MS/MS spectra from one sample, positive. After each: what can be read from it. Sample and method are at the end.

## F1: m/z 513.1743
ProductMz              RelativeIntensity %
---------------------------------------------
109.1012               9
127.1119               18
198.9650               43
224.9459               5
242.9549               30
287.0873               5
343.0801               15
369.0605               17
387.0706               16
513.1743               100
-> Fragments with one fitting formula: 127.1119 C8H15O+, 109.1012 C8H13+. Retention 3.1 min.

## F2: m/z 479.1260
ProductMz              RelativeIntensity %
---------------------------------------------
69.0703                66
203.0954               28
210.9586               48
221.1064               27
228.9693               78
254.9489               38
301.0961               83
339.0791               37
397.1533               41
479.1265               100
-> Reads as metal adduct ion. (p = 0.57). Retention 3.2 min.

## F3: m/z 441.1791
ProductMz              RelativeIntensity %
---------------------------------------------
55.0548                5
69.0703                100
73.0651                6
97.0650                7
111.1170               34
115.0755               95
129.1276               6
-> Fragments with one fitting formula: 129.1276 C8H17O+, 115.0755 C6H11O2+, 111.1170 C8H15+, 97.0650 C6H9O+, 73.0651 C4H9O+, 69.0703 C5H9+, 55.0548 C4H7+. Tentative formulas, best first: C21H30ClN2O6+ 0.17. Retention 3.2 min.

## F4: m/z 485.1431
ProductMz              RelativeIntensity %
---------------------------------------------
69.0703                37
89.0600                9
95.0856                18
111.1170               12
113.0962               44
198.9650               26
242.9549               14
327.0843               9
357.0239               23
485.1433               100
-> Fragments with one fitting formula: 113.0962 C7H13O+, 111.1170 C8H15+, 95.0856 C7H11+, 89.0600 C4H9O2+, 69.0703 C5H9+. Retention 3.2 min.

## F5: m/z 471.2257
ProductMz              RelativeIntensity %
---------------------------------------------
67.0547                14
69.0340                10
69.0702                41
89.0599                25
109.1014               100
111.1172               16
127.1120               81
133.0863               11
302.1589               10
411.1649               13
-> Fragments with one fitting formula: 133.0863 C6H13O3+, 127.1120 C8H15O+, 111.1172 C8H15+, 109.1014 C8H13+, 89.0599 C4H9O2+, 69.0702 C5H9+, 69.0340 C4H5O+, 67.0547 C5H7+. Retention 3.2 min.

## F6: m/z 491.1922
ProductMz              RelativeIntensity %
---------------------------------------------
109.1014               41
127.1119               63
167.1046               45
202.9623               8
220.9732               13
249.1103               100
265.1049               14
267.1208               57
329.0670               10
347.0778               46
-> Fragments with one fitting formula: 127.1119 C8H15O+, 109.1014 C8H13+. Retention 3.2 min.

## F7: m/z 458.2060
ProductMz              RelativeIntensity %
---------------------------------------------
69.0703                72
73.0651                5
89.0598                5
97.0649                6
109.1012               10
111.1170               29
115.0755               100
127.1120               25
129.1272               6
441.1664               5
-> Fragments with one fitting formula: 129.1272 C8H17O+, 127.1120 C8H15O+, 115.0755 C6H11O2+, 111.1170 C8H15+, 109.1012 C8H13+, 97.0649 C6H9O+, 89.0598 C4H9O2+, 73.0651 C4H9O+, 69.0703 C5H9+. Tentative formulas, best first: C18H36NO10S+ 0.22. Retention 3.2 min.

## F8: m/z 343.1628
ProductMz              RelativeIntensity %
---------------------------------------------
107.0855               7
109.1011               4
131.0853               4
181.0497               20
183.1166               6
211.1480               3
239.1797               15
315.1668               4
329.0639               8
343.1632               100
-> Neutral losses: CO to 315.1668. Fragments with one fitting formula: 131.0853 C10H11+, 109.1011 C8H13+, 107.0855 C8H11+. Retention 3.3 min.

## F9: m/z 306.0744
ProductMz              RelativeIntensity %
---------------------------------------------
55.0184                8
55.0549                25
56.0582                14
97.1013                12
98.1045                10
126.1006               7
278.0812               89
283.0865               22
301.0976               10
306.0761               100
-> Fragments with one fitting formula: 97.1013 C7H13+, 55.0184 C3H3O+. Retention 3.4 min.

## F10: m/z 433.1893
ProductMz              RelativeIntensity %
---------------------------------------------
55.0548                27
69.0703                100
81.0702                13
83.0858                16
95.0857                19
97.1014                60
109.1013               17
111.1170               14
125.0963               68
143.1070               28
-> Fragments with one fitting formula: 143.1070 C8H15O2+, 125.0963 C8H13O+, 111.1170 C8H15+, 109.1013 C8H13+, 97.1014 C7H13+, 95.0857 C7H11+, 83.0858 C6H11+, 81.0702 C6H9+, 69.0703 C5H9+, 55.0548 C4H7+. Tentative formulas, best first: C23H30ClN2O4+ 0.40. Retention 3.4 min.

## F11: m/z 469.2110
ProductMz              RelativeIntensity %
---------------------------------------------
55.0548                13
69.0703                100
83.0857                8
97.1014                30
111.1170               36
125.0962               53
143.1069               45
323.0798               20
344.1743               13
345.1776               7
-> Tentative composition C20H37O10S+. Another ion of the same compound would help confirm this. (p = 0.74). Retention 3.5 min.
Peaks: 323.0798 C12H19O8S+ | 143.1069 C8H15O2+ | 125.0962 C8H13O+ | 111.1170 C8H15+ | 97.1014 C7H13+ | 83.0857 C6H11+ | 69.0703 C5H9+ | 55.0548 C4H7+

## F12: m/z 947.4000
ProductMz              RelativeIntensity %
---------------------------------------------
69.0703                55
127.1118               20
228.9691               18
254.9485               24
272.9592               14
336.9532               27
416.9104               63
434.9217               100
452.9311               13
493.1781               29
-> Fragments with one fitting formula: 127.1118 C8H15O+, 69.0703 C5H9+. Retention 3.5 min.

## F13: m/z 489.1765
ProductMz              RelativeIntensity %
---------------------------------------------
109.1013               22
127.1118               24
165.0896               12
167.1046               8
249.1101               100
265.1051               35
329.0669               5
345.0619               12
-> Fragments with one fitting formula: 127.1118 C8H15O+, 109.1013 C8H13+. Retention 3.5 min.

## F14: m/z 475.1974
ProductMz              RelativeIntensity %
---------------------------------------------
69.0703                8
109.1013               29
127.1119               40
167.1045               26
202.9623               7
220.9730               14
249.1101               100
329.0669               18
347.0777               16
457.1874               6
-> Tentative composition C20H36NaO9S+. (p = 0.76). Retention 3.5 min.
Peaks: 457.1874 C20H34NaO8S+ (H2O lost) | 347.0777 C12H20NaO8S+ | 329.0669 C12H18NaO7S+ | 249.1101 C12H18NaO4+ | 220.9730 C4H6NaO7S+ | 202.9623 C4H4NaO6S+ | 167.1045 C8H16NaO2+ | 127.1119 C8H15O+ | 109.1013 C8H13+ | 69.0703 C5H9+

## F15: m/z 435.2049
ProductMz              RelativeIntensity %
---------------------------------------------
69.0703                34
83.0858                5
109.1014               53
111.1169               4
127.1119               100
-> Fragments with one fitting formula: 127.1119 C8H15O+, 109.1014 C8H13+, 69.0703 C5H9+. Tentative formulas, best first: C23H32ClN2O4+ 0.21. Retention 3.5 min.

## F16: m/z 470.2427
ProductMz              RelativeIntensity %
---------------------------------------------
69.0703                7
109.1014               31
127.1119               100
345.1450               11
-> Tentative composition C20H40NO9S+. Another ion of the same compound would help confirm this. (p = 0.75). Retention 3.5 min.
Peaks: 127.1119 C8H15O+ | 109.1014 C8H13+ | 69.0703 C5H9+

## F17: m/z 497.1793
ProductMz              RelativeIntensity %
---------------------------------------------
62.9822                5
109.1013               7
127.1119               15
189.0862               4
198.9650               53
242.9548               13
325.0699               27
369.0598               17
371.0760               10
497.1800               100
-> Fragments with one fitting formula: 127.1119 C8H15O+, 109.1013 C8H13+. Retention 3.5 min.

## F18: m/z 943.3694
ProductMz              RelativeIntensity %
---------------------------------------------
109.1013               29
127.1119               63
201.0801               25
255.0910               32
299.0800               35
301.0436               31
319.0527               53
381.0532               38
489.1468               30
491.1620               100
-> Fragments with one fitting formula: 127.1119 C8H15O+, 109.1013 C8H13+. Retention 3.5 min.

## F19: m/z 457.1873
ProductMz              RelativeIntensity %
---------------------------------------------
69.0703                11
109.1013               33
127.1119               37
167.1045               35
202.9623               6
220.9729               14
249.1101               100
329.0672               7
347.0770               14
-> Tentative composition C20H34NaO8S+. Another ion of the same compound would help confirm this. (p = 0.74). Retention 3.5 min.
Peaks: 347.0770 C12H20NaO8S+ | 329.0672 C12H18NaO7S+ | 249.1101 C12H18NaO4+ | 220.9729 C4H6NaO7S+ | 202.9623 C4H4NaO6S+ | 167.1045 C8H16NaO2+ | 127.1119 C8H15O+ | 109.1013 C8H13+ | 69.0703 C5H9+

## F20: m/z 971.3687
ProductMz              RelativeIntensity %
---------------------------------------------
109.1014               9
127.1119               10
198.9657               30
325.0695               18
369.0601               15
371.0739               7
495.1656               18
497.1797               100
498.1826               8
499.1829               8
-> Fragments with one fitting formula: 127.1119 C8H15O+, 109.1014 C8H13+. Retention 3.6 min.

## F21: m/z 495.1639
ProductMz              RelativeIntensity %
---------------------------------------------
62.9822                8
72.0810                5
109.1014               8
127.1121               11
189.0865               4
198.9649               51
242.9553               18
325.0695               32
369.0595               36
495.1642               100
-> Fragments with one fitting formula: 127.1121 C8H15O+, 109.1014 C8H13+, 72.0810 C4H10N+. Retention 3.6 min.

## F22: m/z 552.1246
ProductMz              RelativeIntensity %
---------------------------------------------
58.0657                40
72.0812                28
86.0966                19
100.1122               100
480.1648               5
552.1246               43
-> Fragments with one fitting formula: 100.1122 C6H14N+, 86.0966 C5H12N+, 72.0812 C4H10N+, 58.0657 C3H8N+. Retention 3.6 min.

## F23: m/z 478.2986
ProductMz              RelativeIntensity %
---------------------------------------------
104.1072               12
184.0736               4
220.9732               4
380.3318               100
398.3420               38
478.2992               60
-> Tentative composition C27H44NO4S+. (p = 0.56). Retention 3.7 min.
Peaks: 478.2992 precursor | 398.3420 C27H44NO+ (SO3 lost) | 380.3318 C27H42N+ (H2O4S lost) | 104.1072 C5H14NO+

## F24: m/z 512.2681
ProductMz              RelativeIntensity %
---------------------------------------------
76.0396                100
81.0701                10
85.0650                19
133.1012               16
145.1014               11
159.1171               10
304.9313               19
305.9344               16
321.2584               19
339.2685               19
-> Ion C26H42NO7S+, likely [M+H]+ of C26H41NO7S; structure open. (p = 0.71). Retention 3.9 min.
Peaks: 339.2685 C24H35O+ | 321.2584 C24H33+ | 159.1171 C12H15+ | 145.1014 C11H13+ | 133.1012 C10H13+ | 85.0650 C5H9O+ | 81.0701 C6H9+ | 76.0396 C2H6NO2+
Candidates, with the chance of each: 0.27 CC(CCC(=O)NCC(=O)O)C1CCC2C3CC=C4CC(OS(=O)(=O)O)CCC4(C)C3CCC12C as [M+H]+ | 0.05 CC(CCC(=O)NCC(=O)O)C1CCC2C3C(O)CC4CC(OS(=O)(=O)O)CCC4(C)C3CCC12C as [M+H-H2O]+ | 0.68 none of these

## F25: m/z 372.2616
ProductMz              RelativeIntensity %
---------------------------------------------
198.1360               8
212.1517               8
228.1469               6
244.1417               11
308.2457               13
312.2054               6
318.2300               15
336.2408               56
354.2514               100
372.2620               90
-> Tentative composition C24H35O3+. The selected precursor is its M+1 isotope peak. Retention 4.0 min.

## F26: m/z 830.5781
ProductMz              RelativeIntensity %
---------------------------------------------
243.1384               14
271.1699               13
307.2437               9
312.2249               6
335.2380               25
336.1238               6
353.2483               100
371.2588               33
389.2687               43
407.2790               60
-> [2M+NH4]+ of C24H38O5; best candidate, uncertain: 3-alpha-7-beta-12-keto, CC(CCC(=O)O)C1CCC2C3C(O)CC4CC(O)CCC4(C)C3CC(=O)C12C. Another ion of the same compound would help confirm this. (p = 0.66). Retention 4.0 min.
Peaks: 407.2790 C24H39O5+ | 389.2687 C24H37O4+ | 371.2588 C24H35O3+ | 353.2483 C24H33O2+ | 336.1238 C20H18NO4+ | 335.2380 C24H31O+ | 271.1699 C18H23O2+ | 243.1384 C16H19O2+

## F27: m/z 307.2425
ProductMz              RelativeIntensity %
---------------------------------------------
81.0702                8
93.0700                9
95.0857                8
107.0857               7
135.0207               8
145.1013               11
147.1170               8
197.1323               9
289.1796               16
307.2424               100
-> Fragments with one fitting formula: 147.1170 C11H15+, 145.1013 C11H13+, 107.0857 C8H11+, 95.0857 C7H11+, 93.0700 C7H9+, 81.0702 C6H9+. Retention 4.0 min.

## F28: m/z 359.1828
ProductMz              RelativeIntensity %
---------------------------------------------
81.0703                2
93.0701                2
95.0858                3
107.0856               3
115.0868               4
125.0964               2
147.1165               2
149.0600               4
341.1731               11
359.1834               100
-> Neutral losses: H2O to 341.1731. Tentative formulas, best first: C17H23N6O3+ 0.78. Top candidate: [M+H]+ of C17H22N6O3. Under C17H23N6O3+: main product ions: 341.1731 C17H21N6O2+, 149.0600 C9H9O2+, 147.1165 C11H15+, 125.0964 C8H13O+, 115.0868 C5H11N2O+, 107.0856 C8H11+, 95.0858 C7H11+, 93.0701 C7H9+, 81.0703 C6H9+. Retention 4.3 min.

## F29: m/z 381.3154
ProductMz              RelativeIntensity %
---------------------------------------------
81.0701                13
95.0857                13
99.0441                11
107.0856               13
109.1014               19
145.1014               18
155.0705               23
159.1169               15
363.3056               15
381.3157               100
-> The ion is C27H41O+. Possibly formed in the source. (p = 1.00). Retention 4.4 min.
Peaks: 381.3157 precursor | 363.3056 C27H39+ (H2O lost) | 159.1169 C12H15+ | 145.1014 C11H13+ | 109.1014 C8H13+ | 107.0856 C8H11+ | 95.0857 C7H11+ | 81.0701 C6H9+

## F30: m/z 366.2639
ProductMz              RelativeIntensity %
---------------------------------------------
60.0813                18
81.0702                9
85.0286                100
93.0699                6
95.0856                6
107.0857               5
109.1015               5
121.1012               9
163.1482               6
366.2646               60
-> Tentatively the lipid CAR 14:3 (C21H35NO4, [M+H]+). (p = 0.69). Retention 4.4 min.
Peaks: 366.2646 precursor | 163.1482 C12H19+ | 121.1012 C9H13+ | 109.1015 C8H13+ | 107.0857 C8H11+ | 95.0856 C7H11+ | 93.0699 C7H9+ | 85.0286 C4H5O2+ | 81.0702 C6H9+ | 60.0813 C3H10N+

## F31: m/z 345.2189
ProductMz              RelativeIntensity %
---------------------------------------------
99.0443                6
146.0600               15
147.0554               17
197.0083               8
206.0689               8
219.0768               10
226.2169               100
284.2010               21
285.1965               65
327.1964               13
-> Fragments with one fitting formula: 99.0443 C5H7O2+. Retention 4.4 min.

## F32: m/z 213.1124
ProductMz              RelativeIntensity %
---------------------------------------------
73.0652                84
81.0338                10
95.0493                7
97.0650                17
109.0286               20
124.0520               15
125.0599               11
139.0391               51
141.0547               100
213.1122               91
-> Ion C11H17O4+, likely [M+H]+ of C11H16O4; structure open. (p = 0.84). Retention 4.4 min.
Peaks: 213.1122 precursor | 141.0547 C7H9O3+ (C4H8O lost) | 139.0391 C7H7O3+ (C4H10O lost) | 125.0599 C7H9O2+ (C4H8O2 lost) | 124.0520 C7H8O2+• | 109.0286 C6H5O2+ | 97.0650 C6H9O+ | 95.0493 C6H7O+ | 81.0338 C5H5O+ | 73.0652 C4H9O+

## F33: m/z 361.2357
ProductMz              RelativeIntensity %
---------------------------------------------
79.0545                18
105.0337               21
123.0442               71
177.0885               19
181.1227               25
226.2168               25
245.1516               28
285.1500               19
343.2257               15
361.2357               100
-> Tentative composition C20H34NaO4+. (p = 0.84). Retention 4.5 min.
Peaks: 361.2357 precursor | 343.2257 C20H32NaO3+ (H2O lost) | 245.1516 C14H22NaO2+ | 181.1227 C11H17O2+ | 177.0885 C9H14NaO2+ | 123.0442 C7H7O2+ | 105.0337 C7H5O+ | 79.0545 C6H7+
Candidates for C20H34O4 [M+Na]+, with the chance of each: 0.23 aphidicolin, CC1(CO)C(O)CCC2(C)C1CCC1CC3CC12CCC3(O)CO | 0.77 none of these

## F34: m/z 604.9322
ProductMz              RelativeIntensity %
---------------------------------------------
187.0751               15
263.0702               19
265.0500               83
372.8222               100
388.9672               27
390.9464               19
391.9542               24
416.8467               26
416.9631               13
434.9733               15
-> Reads as inorganic or metal-containing ion. (p = 0.80). Retention 4.5 min.

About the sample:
Source: Homo sapiens
Mass spectrometer: Q Exactive
Study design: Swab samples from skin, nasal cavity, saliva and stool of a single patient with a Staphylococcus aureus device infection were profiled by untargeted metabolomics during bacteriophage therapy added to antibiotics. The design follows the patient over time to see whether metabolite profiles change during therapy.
Extract: ethanol-water (9:1)
Method: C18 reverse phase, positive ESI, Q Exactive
Treatment: bacteriophage therapy with antibiotics
Material: feces swab
Clinical group: Staphylococcus aureus device infection
Time: day 6
Project: Bacteriophage
Tags: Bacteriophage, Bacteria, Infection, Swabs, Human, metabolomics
